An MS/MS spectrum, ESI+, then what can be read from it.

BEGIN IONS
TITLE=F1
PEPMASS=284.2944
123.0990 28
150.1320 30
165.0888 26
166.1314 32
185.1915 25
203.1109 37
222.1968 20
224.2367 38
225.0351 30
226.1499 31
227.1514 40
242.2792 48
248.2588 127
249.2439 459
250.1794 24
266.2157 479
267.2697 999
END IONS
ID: Tentative composition C18H38NO+. A better scan would help confirm this. Retention time: 84.2 min.

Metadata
Organism: Homo sapiens
Mass spectrometer: LTQ Orbitrap Velos
Preparation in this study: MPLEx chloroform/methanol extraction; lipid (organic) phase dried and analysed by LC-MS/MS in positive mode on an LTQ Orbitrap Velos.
Time: 3 hours
Material: Calu-3 2B4 cells
Treatment: MERS-CoV delta4b mutant infection
Method: lipidomics, positive mode
Project: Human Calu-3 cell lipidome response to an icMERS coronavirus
